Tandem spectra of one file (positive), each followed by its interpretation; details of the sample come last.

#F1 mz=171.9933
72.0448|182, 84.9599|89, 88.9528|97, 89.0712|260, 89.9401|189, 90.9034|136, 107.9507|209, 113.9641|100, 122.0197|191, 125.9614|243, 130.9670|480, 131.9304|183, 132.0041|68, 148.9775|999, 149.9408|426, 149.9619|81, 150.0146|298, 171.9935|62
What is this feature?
Reads as inorganic or metal-containing ion. (p = 0.80). RT 4 s.

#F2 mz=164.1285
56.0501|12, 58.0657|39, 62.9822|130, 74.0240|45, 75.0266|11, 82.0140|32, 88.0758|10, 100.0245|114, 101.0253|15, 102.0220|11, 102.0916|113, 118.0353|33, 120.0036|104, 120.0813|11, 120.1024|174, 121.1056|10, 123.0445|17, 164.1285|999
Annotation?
Likely formula C7H17NO3 ([M+H]+, ion C7H18NO3+). RT 15 s.

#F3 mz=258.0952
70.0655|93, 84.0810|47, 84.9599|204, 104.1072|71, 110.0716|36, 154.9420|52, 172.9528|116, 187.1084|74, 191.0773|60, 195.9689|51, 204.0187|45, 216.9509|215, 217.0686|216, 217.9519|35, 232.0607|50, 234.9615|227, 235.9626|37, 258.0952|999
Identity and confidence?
Tentative composition C9H17NNaO6+. This ion alone may not settle the call. RT 18 s.

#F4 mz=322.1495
60.0813|29 "C3H10N+", 70.0655|22 "C4H8N+", 72.0812|58 "C4H10N+", 73.0287|44 "C3H5O2+", 81.0337|18 "C5H5O+", 84.0810|29 "C5H10N+", 86.0966|61 "C5H12N+", 112.0509|135, 132.1025|38 "C6H14NO2+", 148.1337|96 "C7H18NO2+", 155.0343|29 "C7H7O4+", 186.9684|27, 218.1390|133 "C10H20NO4+", 227.0555|20 "C10H11O6+ (loss of C3H13NO2)", 232.1546|98 "C11H22NO4+ (loss of C2H2O4)", 260.1497|39 "C12H22NO5+ (loss of CH2O3)", 262.1290|59 "C11H20NO6+ (loss of C2H4O2)", 322.1501|999 "precursor"
Annotation?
Composition C13H24NO8+; not identified further. Likely class: Carboxylic acids and derivatives. (p = 0.98). RT 21 s.
Structure candidates for C13H24NO8 [M]+, most likely first: 22% C[N+](C)(C)CCOCCOC(=O)CC(O)(CC(=O)O)C(=O)O (in silico); 3% C[N+](C)(C)CCOCCOC(=O)C(O)(CC(=O)O)CC(=O)O (in silico); 75% not listed

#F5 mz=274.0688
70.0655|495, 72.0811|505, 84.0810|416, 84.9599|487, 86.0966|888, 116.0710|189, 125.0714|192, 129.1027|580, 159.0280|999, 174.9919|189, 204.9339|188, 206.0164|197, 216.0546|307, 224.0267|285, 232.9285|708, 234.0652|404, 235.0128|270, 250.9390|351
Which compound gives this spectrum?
Tentative composition C9H17KNO6+. This ion alone may not settle the call. Much of the strong signal is not assigned to this ion. RT 21 s.

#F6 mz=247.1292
55.0548|23, 69.0703|30, 72.0811|406 "C4H10N+", 73.0845|24, 74.0604|20, 84.0446|30, 84.0810|34, 84.9599|19, 86.0966|999 "C5H12N+", 87.1000|70, 102.0552|18, 129.1027|40, 130.0504|39, 133.0613|29, 147.0769|23, 148.0609|132 "C5H10NO4+ (loss of C5H9NO)", 183.1136|20, 247.1292|55 "precursor"
What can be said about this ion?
[M+H]+ of C10H18N2O5; probably Val-Glu, CC(C)C(N)C(=O)NC(CCC(=O)O)C(=O)O or a near isomer. Likely class: Carboxylic acids and derivatives. (p = 0.71). RT 22 s.
Structure candidates for C10H18N2O5 [M+H]+, most likely first: 71% Val-Glu, CC(C)C(N)C(=O)NC(CCC(=O)O)C(=O)O; 29% not listed

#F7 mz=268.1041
86.0966|67, 110.0716|96 "C5H8N3+", 122.0716|61 "C6H8N3+", 123.0750|16, 132.1024|47, 136.0624|999 "C5H6N5+ protonated adenine", 137.0463|409 "C5H5N4O+", 137.0656|60, 138.0497|20, 146.0439|11, 152.0570|171 "C5H6N5O+", 156.0769|35, 251.1505|11, 268.1043|54 "precursor"
Best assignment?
Likely Adenosine, Nc1ncnc2c1ncn2C1OC(CO)C(O)C1O (C10H13N5O4, [M+H]+). Likely class: Purine nucleosides. (p = 0.89). RT 22 s.
Structure candidates for C10H13N5O4 [M+H]+, most likely first: 89% Adenosine, Nc1ncnc2c1ncn2C1OC(CO)C(O)C1O; 11% not listed

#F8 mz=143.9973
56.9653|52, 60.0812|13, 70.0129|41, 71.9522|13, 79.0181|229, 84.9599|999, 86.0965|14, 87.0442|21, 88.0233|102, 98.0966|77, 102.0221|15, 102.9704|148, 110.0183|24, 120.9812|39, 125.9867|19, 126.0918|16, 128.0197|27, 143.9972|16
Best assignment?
Low-mass fragments fit 79.0181 C5H3O+. No confident formula. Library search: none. RT 23 s.

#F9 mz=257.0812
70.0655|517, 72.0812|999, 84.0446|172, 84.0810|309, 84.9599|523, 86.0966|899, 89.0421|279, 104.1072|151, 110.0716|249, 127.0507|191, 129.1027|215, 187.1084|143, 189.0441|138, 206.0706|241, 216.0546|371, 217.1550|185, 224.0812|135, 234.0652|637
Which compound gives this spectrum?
Low-mass fragments fit 129.1027 C6H13N2O+, 127.0507 C5H7N2O2+, 110.0716 C5H8N3+, 104.1072 C5H14NO+, 86.0966 C5H12N+, 84.0810 C5H10N+, 84.0446 C4H6NO+, 72.0812 C4H10N+, 70.0655 C4H8N+. Commonly read as 110.0716 (histidine immonium), 104.1072 (choline), 86.0966 (leucine or isoleucine immonium), though other structures fit. No confident formula. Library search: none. RT 27 s.

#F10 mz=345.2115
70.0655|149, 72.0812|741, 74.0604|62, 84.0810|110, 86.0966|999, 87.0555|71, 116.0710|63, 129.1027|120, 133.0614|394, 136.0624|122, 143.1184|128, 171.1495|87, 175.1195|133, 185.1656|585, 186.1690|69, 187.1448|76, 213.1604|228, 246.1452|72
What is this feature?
Low-mass fragments fit 171.1495 C9H19N2O+, 143.1184 C7H15N2O+, 136.0624 C5H6N5+, 129.1027 C6H13N2O+, 116.0710 C5H10NO2+, 87.0555 C3H7N2O+, 86.0966 C5H12N+, 84.0810 C5H10N+, 74.0604 C3H8NO+, 72.0812 C4H10N+, 70.0655 C4H8N+. Commonly read as 86.0966 (leucine or isoleucine immonium), though other structures fit. No confident formula. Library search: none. RT 30 s.

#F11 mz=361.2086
70.0655|111 "C4H8N+", 72.0811|120 "C4H10N+", 74.0604|122 "C3H8NO+", 84.0446|85 "C4H6NO+", 84.0809|74 "C5H10N+", 86.0966|999 "C5H12N+", 101.0712|125 "C4H9N2O+", 102.0552|92 "C4H8NO2+", 120.0660|170 "C4H10NO3+", 129.1027|95 "C6H13N2O+", 143.1184|87 "C7H15N2O+", 147.0769|67 "C5H11N2O3+", 148.0609|76 "C5H10NO4+", 187.1448|627 "C9H19N2O2+", 197.1293|95 "C10H17N2O2+", 215.1394|311 "C10H19N2O3+", 231.0979|88 "C9H15N2O5+", 243.1343|94 "C11H19N2O4+"
Annotation?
Tentatively Leu-Gln-Thr, CC(C)CC(N)C(=O)NC(CCC(N)=O)C(=O)NC(C(=O)O)C(C)O or a related isomer (C15H28N4O6, [M+H]+). (p = 0.52). RT 32 s.
Structure candidates for C15H28N4O6 [M+H]+, most likely first: 33% Leu-Gln-Thr, CC(C)CC(N)C(=O)NC(CCC(N)=O)C(=O)NC(C(=O)O)C(C)O; 5% Leu-Thr-Gln, CC(C)CC(N)C(=O)NC(C(=O)NC(CCC(N)=O)C(=O)O)C(C)O; 5% Ile-Gln-Thr, CCC(C)C(N)C(=O)NC(CCC(N)=O)C(=O)NC(C(=O)O)C(C)O; 57% not listed

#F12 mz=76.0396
56.9654|8, 58.0293|287 "C2H4NO+ (loss of H2O)", 58.0657|153, 76.0396|999 "precursor"
Which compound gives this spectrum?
Likely formula C2H5NO2 ([M+H]+, ion C2H6NO2+). (p = 0.77). RT 48 s.
Structure candidates for C2H5NO2 [M+H]+, most likely first: 35% Glycine, NCC(=O)O; 10% 2-hydroxyacetamide, NC(=O)CO; 6% Acetohydroxamic acid, CC(=O)NO; 49% not listed

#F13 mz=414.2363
70.0655|999 "C4H8N+", 72.0811|177 "C4H10N+", 84.0811|132 "C5H10N+", 86.0966|306 "C5H12N+", 110.0717|86 "C5H8N3+", 129.1027|186 "C6H13N2O+", 130.0869|79 "C6H12NO2+", 143.1185|84 "C7H15N2O+", 147.1133|150 "C6H15N2O2+", 155.0817|53 "C7H11N2O2+", 173.0929|50 "C7H13N2O3+", 187.1085|412 "C8H15N2O3+", 215.1393|168 "C10H19N2O3+", 217.1188|435 "C9H17N2O4+", 226.1553|66 "C11H20N3O2+", 229.1552|66 "C11H21N2O3+", 230.1142|65 "C9H16N3O4+", 244.1660|291 "C11H22N3O3+"
Best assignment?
Likely formula C18H31N5O6 ([M+H]+, ion C18H32N5O6+). Likely class: Polypeptides. (p = 0.89). RT 49 s.

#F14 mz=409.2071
70.0655|314 "C4H8N+", 72.0812|164 "C4H10N+", 84.0446|93 "C4H6NO+", 84.0810|257 "C5H10N+", 86.0967|835 "C5H12N+", 101.0713|102 "C4H9N2O+", 110.0717|111 "C5H8N3+", 120.0813|320 "C8H10N+", 129.0664|123 "C5H9N2O2+", 129.1028|222 "C6H13N2O+", 136.0764|999 "C8H10NO+", 137.0796|106, 241.0751|87, 249.1603|399 "C14H21N2O2+", 297.1086|83 "C13H17N2O6+", 323.0478|97, 357.2794|197, 409.2066|91 "precursor"
What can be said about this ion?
Tentatively Leu-Tyr-Asn, CC(C)CC(N)C(=O)NC(Cc1ccc(O)cc1)C(=O)NC(CC(N)=O)C(=O)O or a related isomer (C19H28N4O6, [M+H]+). (p = 0.51). RT 59 s.

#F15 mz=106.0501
53.0391|38, 56.9653|35, 58.0657|11, 59.0690|34, 60.0449|999 "C2H6NO+ (loss of CH2O2)", 61.0112|16, 61.0483|29, 64.9552|31, 70.0655|12, 79.0546|124, 80.0497|10, 87.0042|68, 88.0395|159 "C3H6NO2+ (loss of H2O)", 88.0759|15, 89.0422|37, 95.0495|14, 106.0501|39 "precursor"
Best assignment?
Likely SERINE, NC(CO)C(=O)O (C3H7NO3, [M+H]+). Likely class: Carboxylic acids and derivatives. (p = 0.85). RT 59 s.
Structure candidates for C3H7NO3 [M+H]+, most likely first: 85% SERINE, NC(CO)C(=O)O; 15% not listed

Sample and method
Species: Mus musculus
Mass spectrometer: Q-Exactive
Material: feces
Title: assorted dataset
